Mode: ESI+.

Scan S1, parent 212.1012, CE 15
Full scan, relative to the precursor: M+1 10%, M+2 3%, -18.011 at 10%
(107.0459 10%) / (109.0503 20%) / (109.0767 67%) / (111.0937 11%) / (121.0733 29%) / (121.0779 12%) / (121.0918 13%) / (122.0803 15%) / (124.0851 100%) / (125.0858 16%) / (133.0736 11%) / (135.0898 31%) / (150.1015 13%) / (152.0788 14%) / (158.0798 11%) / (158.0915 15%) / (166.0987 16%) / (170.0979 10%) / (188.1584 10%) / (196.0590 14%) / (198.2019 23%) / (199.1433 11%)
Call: The ion is C9H14N3O3+. This scan alone may not settle the call. RT 48 s.

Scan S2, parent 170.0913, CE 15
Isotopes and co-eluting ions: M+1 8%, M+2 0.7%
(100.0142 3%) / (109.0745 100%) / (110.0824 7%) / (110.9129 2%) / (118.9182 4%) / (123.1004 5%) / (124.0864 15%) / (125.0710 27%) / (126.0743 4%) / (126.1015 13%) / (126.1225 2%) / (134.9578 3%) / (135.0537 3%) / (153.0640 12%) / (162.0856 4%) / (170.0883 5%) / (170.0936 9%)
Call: The ion is C7H12N3O2+. This scan alone may not settle the call. RT 38 s.

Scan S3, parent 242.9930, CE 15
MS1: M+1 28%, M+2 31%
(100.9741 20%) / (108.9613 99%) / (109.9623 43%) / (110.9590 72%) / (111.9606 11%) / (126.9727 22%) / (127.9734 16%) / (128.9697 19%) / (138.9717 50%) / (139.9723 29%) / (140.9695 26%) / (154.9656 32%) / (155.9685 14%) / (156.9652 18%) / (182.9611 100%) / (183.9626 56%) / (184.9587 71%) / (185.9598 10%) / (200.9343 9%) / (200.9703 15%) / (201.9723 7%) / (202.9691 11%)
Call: Reads as inorganic or metal-containing ion. Confidence 0.80. RT 37 s.

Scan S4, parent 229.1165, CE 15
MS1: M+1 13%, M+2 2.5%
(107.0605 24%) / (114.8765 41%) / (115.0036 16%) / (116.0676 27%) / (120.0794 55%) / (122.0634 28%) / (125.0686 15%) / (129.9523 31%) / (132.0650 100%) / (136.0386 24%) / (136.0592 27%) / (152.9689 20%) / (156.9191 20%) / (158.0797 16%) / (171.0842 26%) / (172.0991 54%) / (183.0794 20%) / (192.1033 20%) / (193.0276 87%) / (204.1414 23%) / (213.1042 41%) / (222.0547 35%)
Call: Best ion formula, uncertain: C10H17N2O4+. This scan alone may not settle the call. Much of the strong signal is not assigned to this ion. RT 47 s.

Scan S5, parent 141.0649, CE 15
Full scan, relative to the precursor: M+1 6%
(100.0750 4%) / (102.0543 100%) (C4H8NO2+ (loss of C2HN)) / (103.0583 2%) / (116.1058 7%) / (128.0695 11%) / (141.0652 8%) (C6H9N2O2+ precursor)
Call: The ion is C6H9N2O2+. This scan alone may not settle the call. Confidence 0.91. RT 45 s.

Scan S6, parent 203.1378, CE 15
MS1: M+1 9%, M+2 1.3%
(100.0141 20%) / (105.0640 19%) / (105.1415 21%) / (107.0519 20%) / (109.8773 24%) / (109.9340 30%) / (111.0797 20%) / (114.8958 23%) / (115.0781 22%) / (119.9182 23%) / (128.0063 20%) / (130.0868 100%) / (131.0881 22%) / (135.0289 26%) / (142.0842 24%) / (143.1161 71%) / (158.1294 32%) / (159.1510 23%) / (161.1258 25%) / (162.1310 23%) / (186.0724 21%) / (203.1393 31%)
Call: Best ion formula, uncertain: C9H19N2O3+. This scan alone may not settle the call. Much of the strong signal is not assigned to this ion. RT 47 s.

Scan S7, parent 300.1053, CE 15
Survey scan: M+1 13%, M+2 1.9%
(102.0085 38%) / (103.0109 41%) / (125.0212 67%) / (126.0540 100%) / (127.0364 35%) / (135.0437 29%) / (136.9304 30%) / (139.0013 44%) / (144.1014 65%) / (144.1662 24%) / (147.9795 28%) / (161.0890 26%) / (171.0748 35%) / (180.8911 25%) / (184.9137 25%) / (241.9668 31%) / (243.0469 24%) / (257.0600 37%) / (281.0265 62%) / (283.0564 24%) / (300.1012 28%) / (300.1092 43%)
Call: No annotation. RT 52 s.

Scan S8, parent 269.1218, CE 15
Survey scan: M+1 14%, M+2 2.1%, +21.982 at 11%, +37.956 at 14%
(100.0756 6%) (C5H10NO+ (loss of C6H7N3O3)) / (110.0713 2%) / (114.0648 3%) / (119.0344 6%) / (122.0232 100%) (C6H4NO2+ (loss of C5H13N3O2)) / (122.0579 3%) / (122.0716 3%) / (123.0259 4%) / (123.0531 2%) / (123.0643 3%) / (124.0167 2%) / (125.0672 2%) / (136.0377 3%) / (136.0611 29%) (C4H10NO4+ (loss of C7H7N3)) / (137.0620 3%) / (139.0487 23%) / (140.0338 11%) (C6H6NO3+ (loss of C5H11N3O)) / (162.0915 2%) / (166.0971 4%) / (180.0100 6%) / (207.0914 2%) / (223.0725 4%)
Call: Best ion formula, uncertain: C11H17N4O4+. Confidence 0.53. RT 50 s.

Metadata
Acquired on: Waters SYNAPT G2-S
